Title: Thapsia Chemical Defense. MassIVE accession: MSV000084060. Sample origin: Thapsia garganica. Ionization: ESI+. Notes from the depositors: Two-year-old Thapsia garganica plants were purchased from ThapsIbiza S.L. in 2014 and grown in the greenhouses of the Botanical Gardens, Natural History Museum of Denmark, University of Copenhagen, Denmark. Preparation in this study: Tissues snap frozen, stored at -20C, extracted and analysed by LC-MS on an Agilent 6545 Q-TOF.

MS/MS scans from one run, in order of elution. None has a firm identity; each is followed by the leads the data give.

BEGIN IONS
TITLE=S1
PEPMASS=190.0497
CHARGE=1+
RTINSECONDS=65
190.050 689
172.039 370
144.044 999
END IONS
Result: [M+H]+ of C10H7NO3, probably Kynurenic acid, O=C(O)c1cc(=O)c2ccccc2[nH]1.
Fragment ions: 190.050 C10H8NO3+ precursor; 172.039 C10H6NO2+; 144.044 C9H6NO+
Possible structures for C10H7NO3 [M+H]+ (probability): Kynurenic acid, O=C(O)c1cc(=O)c2ccccc2[nH]1 (78%); 8-hydroxy-2-quinolinecarboxylic acid, O=C(O)c1ccc2cccc(O)c2n1 (4%); not listed (18%)

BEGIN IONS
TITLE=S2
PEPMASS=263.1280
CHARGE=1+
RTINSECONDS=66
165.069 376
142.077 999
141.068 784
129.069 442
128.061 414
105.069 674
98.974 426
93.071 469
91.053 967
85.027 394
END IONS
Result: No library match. No confident formula. Low-mass fragments fit 129.069 C10H9+, 105.069 C8H9+.

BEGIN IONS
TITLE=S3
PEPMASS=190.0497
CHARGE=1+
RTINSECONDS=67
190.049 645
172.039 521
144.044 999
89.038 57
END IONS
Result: [M+H]+ of C10H7NO3, probably Kynurenic acid, O=C(O)c1cc(=O)c2ccccc2[nH]1.
Fragment ions: 190.049 C10H8NO3+ precursor; 172.039 C10H6NO2+; 144.044 C9H6NO+; 89.038 C7H5+
Possible structures for C10H7NO3 [M+H]+ (probability): Kynurenic acid, O=C(O)c1cc(=O)c2ccccc2[nH]1 (78%); 8-hydroxy-2-quinolinecarboxylic acid, O=C(O)c1ccc2cccc(O)c2n1 (4%); not listed (18%)

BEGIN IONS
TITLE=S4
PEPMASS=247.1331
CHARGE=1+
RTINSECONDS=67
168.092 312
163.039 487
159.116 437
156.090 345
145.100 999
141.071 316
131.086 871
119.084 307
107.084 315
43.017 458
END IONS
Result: Ion C15H19O3+, likely [M+H]+ of C15H18O3; structure open.
Fragment ions: 168.092 C13H12+•; 163.039 C9H7O3+; 159.116 C12H15+; 145.100 C11H13+; 131.086 C10H11+; 119.084 C9H11+; 43.017 C2H3O+

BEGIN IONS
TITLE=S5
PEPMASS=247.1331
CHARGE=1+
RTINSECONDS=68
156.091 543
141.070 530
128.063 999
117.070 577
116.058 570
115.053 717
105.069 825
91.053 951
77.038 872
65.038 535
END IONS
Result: Ion C15H19O3+, likely [M+H]+ of C15H18O3; structure open.
Fragment ions: 141.070 C11H9+; 117.070 C9H9+; 115.053 C9H7+; 105.069 C8H9+; 91.053 C7H7+; 77.038 C6H5+; 65.038 C5H5+
Possible structures for C15H18O3 [M+H]+ (probability): Irofulven, CC1=C(CO)C2=C(C)C3(CC3)C(C)(O)C(=O)C2=C1 (17%); CC(C#CC1C(C)=CC(=O)CC1(C)C)=CC(=O)O (4%); not listed (79%)

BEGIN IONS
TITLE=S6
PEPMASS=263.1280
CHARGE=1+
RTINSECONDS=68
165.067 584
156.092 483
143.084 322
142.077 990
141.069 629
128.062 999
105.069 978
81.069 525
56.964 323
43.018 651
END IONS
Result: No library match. No confident formula. Low-mass fragments fit 141.069 C11H9+, 105.069 C8H9+, 43.018 C2H3O+.

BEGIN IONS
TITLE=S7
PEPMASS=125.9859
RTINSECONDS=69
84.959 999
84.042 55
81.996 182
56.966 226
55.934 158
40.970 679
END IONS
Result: Reads as inorganic or metal-containing ion.

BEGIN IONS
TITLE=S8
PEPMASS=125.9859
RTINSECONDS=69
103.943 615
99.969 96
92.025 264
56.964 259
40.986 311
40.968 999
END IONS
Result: Reads as inorganic or metal-containing ion. This scan alone may not settle the call.

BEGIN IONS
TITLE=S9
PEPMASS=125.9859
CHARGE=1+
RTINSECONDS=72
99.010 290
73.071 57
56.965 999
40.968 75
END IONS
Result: Reads as inorganic or metal-containing ion. This scan alone may not settle the call.

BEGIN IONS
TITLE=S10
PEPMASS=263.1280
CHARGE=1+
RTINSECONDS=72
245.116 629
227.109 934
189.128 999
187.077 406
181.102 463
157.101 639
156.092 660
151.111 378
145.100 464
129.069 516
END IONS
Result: Ion C15H19O4+, likely [M+H]+ of C15H18O4; structure open.
Fragment ions: 245.116 C15H17O3+; 189.128 C13H17O+; 157.101 C12H13+; 151.111 C10H15O+; 145.100 C11H13+; 129.069 C10H9+

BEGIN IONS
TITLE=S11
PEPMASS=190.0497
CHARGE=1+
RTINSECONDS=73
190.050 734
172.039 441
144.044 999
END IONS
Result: [M+H]+ of C10H7NO3, probably Kynurenic acid, O=C(O)c1cc(=O)c2ccccc2[nH]1.
Fragment ions: 190.050 C10H8NO3+ precursor; 172.039 C10H6NO2+; 144.044 C9H6NO+
Possible structures for C10H7NO3 [M+H]+ (probability): Kynurenic acid, O=C(O)c1cc(=O)c2ccccc2[nH]1 (78%); 8-hydroxy-2-quinolinecarboxylic acid, O=C(O)c1ccc2cccc(O)c2n1 (4%); not listed (18%)

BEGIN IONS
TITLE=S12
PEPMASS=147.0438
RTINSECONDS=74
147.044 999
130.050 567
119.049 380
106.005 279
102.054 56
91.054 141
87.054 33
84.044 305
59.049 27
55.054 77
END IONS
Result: Ion formula C9H7O2+; adduct and structure open.

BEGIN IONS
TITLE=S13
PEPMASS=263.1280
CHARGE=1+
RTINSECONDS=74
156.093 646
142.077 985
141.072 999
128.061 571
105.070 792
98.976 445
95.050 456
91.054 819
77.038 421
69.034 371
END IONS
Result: Ion C15H19O4+, likely [M+H]+ of C15H18O4; structure open.
Fragment ions: 156.093 C12H12+•; 142.077 C11H10+•; 128.061 C10H8+•; 105.070 C8H9+; 95.050 C6H7O+; 91.054 C7H7+; 77.038 C6H5+; 69.034 C4H5O+

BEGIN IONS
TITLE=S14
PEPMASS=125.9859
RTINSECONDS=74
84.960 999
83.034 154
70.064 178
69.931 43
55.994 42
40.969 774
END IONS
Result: Reads as inorganic or metal-containing ion.

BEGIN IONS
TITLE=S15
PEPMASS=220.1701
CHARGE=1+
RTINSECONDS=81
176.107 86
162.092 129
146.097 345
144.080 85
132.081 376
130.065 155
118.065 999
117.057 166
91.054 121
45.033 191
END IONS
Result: Ion C14H22NO+, likely [M+H]+ of C14H21NO; structure open.
Fragment ions: 176.107 C11H14NO+; 162.092 C10H12NO+; 146.097 C10H12N+; 132.081 C9H10N+; 118.065 C8H8N+; 117.057 C8H7N+•; 91.054 C7H7+; 45.033 C2H5O+

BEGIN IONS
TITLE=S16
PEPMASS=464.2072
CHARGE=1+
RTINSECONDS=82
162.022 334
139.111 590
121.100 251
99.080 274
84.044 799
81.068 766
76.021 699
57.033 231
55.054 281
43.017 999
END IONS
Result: Tentative composition C19H34N3O8S+.
Fragment ions: 162.022 C5H8NO3S+; 139.111 C9H15O+; 121.100 C9H13+; 99.080 C6H11O+; 84.044 C4H6NO+; 81.068 C6H9+; 76.021 C2H6NS+; 57.033 C3H5O+; 55.054 C4H7+; 43.017 C2H3O+
Possible structures for C19H33N3O8S [M+H]+ (probability): GSHNA, CCCCCC1OC(O)CC1SCC(NC(=O)CCC(N)C(=O)O)C(=O)NCC(=O)O (38%); not listed (62%)

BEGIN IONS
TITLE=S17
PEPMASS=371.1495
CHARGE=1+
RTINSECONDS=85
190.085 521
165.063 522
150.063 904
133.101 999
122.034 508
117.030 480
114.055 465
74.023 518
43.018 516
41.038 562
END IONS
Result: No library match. No confident formula. Low-mass fragments fit 133.101 C10H13+, 114.055 C5H8NO2+, 74.023 C2H4NO2+, 43.018 C2H3O+, 41.038 C3H5+.

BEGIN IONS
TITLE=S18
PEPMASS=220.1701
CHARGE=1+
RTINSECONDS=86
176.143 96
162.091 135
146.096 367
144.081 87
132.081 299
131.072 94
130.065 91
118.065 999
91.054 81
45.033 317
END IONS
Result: Ion C14H22NO+, likely [M+H]+ of C14H21NO; structure open.
Fragment ions: 176.143 C12H18N+; 162.091 C10H12NO+; 146.096 C10H12N+; 132.081 C9H10N+; 118.065 C8H8N+; 91.054 C7H7+; 45.033 C2H5O+

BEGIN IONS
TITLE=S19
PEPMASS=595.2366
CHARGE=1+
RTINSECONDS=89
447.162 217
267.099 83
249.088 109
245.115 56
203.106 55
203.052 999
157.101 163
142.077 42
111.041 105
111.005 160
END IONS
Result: Ion C27H40NaO13+, likely [M+Na]+ of C27H40O13; structure open. Class: Prenol lipids.
Fragment ions: 447.162 C21H28NaO9+; 249.088 C15H14NaO2+; 203.106 C13H15O2+; 203.052 C6H12NaO6+; 157.101 C12H13+; 111.041 C4H8NaO2+; 111.005 C3H4NaO3+

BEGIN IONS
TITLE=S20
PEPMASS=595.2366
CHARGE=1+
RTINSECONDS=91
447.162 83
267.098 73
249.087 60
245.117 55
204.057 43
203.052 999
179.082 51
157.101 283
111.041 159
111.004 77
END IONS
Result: Ion C27H40NaO13+, likely [M+Na]+ of C27H40O13; structure open.
Fragment ions: 447.162 C21H28NaO9+; 267.098 C15H16NaO3+; 249.087 C15H14NaO2+; 245.117 C15H17O3+; 203.052 C6H12NaO6+; 157.101 C12H13+; 111.041 C4H8NaO2+; 111.004 C3H4NaO3+

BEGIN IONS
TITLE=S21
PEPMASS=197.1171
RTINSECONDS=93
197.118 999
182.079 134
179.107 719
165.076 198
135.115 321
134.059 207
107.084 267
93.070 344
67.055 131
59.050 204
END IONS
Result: Tentatively Loliolide, CC1(C)CC(O)CC2(C)OC(=O)C=C12 (C11H16O3, [M+H]+).
Fragment ions: 197.118 C11H17O3+ precursor; 179.107 C11H15O2+; 135.115 C10H15+; 107.084 C8H11+; 93.070 C7H9+; 67.055 C5H7+; 59.050 C3H7O+
Possible structures for C11H16O3 [M+H]+ (probability): Loliolide, CC1(C)CC(O)CC2(C)OC(=O)C=C12 (58%); CC12CCC(O)C(C)(C)C1=CC(=O)O2 (in silico) (3%); not listed (39%)

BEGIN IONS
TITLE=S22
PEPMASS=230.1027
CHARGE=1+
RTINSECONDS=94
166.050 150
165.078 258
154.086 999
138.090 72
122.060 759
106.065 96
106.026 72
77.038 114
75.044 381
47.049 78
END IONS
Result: Tentative composition C10H16NO5+.
Fragment ions: 166.050 C8H8NO3+; 165.078 C9H11NO2+•; 154.086 C8H12NO2+; 138.090 C8H12NO+; 122.060 C7H8NO+; 106.065 C7H8N+; 77.038 C6H5+; 75.044 C3H7O2+; 47.049 C2H7O+

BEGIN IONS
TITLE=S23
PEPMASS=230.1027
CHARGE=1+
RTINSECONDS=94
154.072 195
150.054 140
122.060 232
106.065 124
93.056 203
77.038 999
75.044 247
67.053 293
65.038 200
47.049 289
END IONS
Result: Ion C10H16NO5+, likely [M+H]+ of C10H15NO5; structure open.
Fragment ions: 150.054 C8H8NO2+; 122.060 C7H8NO+; 106.065 C7H8N+; 93.056 C6H7N+•; 77.038 C6H5+; 75.044 C3H7O2+; 67.053 C5H7+; 65.038 C5H5+; 47.049 C2H7O+

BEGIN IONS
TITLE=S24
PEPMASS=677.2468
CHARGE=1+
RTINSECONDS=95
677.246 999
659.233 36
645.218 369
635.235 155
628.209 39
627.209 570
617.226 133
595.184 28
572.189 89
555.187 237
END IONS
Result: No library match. No confident formula. Mass differences fit CH4O to 645.218, C2H2O to 635.235, C2H4O2 to 617.226.

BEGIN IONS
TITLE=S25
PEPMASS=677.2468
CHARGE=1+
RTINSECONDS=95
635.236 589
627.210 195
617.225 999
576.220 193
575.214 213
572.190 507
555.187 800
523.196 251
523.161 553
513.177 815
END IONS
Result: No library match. Candidate ion formulas, none certain: C33H41O15+, score 0.59. Top candidate: [M+H]+ of C33H40O15. If C33H41O15+: main product ions: 635.236 C31H39O14+, 627.210 C32H35O13+, 617.225 C31H37O13+, 575.214 C29H35O12+, 555.187 C29H31O11+, 523.196 C29H31O9+, 523.161 C21H31O15+. Mass differences fit C2H2O to 635.236, C2H4O2 to 617.225.

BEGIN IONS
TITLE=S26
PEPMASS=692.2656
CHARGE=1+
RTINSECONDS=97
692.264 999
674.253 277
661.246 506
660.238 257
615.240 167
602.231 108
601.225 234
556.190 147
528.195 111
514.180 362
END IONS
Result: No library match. Candidate ion formulas, none certain: C32H42N3O14+, score 0.34. Mass differences fit H2O to 674.253, CH4O to 660.238.

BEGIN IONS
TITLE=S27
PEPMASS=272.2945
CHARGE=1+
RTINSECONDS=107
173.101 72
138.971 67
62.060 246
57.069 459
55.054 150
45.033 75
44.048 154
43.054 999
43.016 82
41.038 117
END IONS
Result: Ion C17H38NO+, likely [M+H]+ of C17H37NO; structure open.
Fragment ions: 62.060 C2H8NO+; 57.069 C4H9+; 55.054 C4H7+; 45.033 C2H5O+; 43.054 C3H7+; 41.038 C3H5+
Possible structures for C17H37NO [M+H]+ (probability): CCCCCCCCCCCCCC(C)NCCO (in silico) (10%); not listed (90%)

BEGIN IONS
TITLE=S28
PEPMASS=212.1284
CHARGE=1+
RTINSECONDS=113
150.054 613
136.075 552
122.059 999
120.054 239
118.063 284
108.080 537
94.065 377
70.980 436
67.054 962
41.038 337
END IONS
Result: Ion C11H18NO3+, likely [M+H]+ of C11H17NO3; structure open.
Fragment ions: 150.054 C8H8NO2+; 136.075 C8H10NO+; 122.059 C7H8NO+; 108.080 C7H10N+; 94.065 C6H8N+; 67.054 C5H7+; 41.038 C3H5+

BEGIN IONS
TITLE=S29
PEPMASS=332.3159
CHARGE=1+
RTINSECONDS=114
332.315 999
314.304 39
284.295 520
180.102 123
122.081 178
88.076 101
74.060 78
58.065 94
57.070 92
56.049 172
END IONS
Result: Ion C19H42NO3+, likely [M+H]+ of C19H41NO3; structure open.
Fragment ions: 332.315 C19H42NO3+ precursor; 314.304 C19H40NO2+; 284.295 C18H38NO+; 122.081 C4H12NO3+; 88.076 C4H10NO+; 74.060 C3H8NO+; 58.065 C3H8N+; 57.070 C4H9+; 56.049 C3H6N+
Possible structures for C19H41NO3 [M+H]+ (probability): CCCCCCCCCCCCCCC[N+]([O-])(CCO)CCO (in silico) (21%); not listed (79%)

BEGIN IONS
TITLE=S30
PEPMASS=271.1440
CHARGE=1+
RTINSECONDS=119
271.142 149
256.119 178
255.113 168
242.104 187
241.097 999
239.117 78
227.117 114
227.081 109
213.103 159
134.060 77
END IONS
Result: Ion C16H19N2O2+, likely [M+H]+ of C16H18N2O2; structure open.
Fragment ions: 271.142 C16H19N2O2+ precursor; 256.119 C15H16N2O2+•; 255.113 C15H15N2O2+; 242.104 C14H14N2O2+•; 241.097 C14H13N2O2+; 239.117 C15H15N2O+; 227.117 C14H15N2O+; 227.081 C13H11N2O2+; 213.103 C13H13N2O+; 134.060 C8H8NO+

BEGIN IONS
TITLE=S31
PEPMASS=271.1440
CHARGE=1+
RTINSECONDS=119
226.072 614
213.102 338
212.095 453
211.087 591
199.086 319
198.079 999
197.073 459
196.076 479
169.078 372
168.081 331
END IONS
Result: Tentative composition C16H19N2O2+.
Fragment ions: 213.102 C13H13N2O+; 212.095 C13H12N2O+•; 211.087 C13H11N2O+; 199.086 C12H11N2O+; 198.079 C12H10N2O+•; 196.076 C13H10NO+; 168.081 C12H10N+
Possible structures for C16H18N2O2 [M+H]+ (probability): CC1OC1C(=O)Nc1ccc2cc(N(C)C)ccc2c1 (9%); CC12CCC(C(=O)n3c1nc1ccccc13)C(C)(C)O2 (3%); 4,5-dimethoxy-2-propan-2-yl-3H-benzo[e]benzimidazole, COc1c(OC)c2[nH]c(C(C)C)nc2c2ccccc12 (3%); not listed (85%)

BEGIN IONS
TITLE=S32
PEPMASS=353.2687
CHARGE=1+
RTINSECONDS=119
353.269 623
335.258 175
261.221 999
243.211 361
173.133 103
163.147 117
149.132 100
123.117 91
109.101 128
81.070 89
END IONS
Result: Tentatively the lipid MG 18:3 (C21H36O4, [M+H]+).
Fragment ions: 353.269 C21H37O4+ precursor; 335.258 C21H35O3+; 261.221 C18H29O+; 243.211 C18H27+; 173.133 C13H17+; 163.147 C12H19+; 149.132 C11H17+; 123.117 C9H15+; 109.101 C8H13+; 81.070 C6H9+

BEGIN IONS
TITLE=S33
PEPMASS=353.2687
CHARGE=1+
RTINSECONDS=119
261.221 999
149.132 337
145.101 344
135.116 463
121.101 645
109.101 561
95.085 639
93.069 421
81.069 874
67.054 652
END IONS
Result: Tentatively the lipid MG 18:3 (C21H36O4, [M+H]+).
Fragment ions: 261.221 C18H29O+; 149.132 C11H17+; 145.101 C11H13+; 135.116 C10H15+; 121.101 C9H13+; 109.101 C8H13+; 95.085 C7H11+; 93.069 C7H9+; 81.069 C6H9+; 67.054 C5H7+

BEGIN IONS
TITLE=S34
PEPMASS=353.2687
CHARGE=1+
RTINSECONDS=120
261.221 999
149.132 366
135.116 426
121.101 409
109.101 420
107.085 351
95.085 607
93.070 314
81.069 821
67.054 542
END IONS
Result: Tentatively the lipid MG 18:3 (C21H36O4, [M+H]+).
Fragment ions: 261.221 C18H29O+; 149.132 C11H17+; 135.116 C10H15+; 121.101 C9H13+; 109.101 C8H13+; 107.085 C8H11+; 95.085 C7H11+; 93.070 C7H9+; 81.069 C6H9+; 67.054 C5H7+
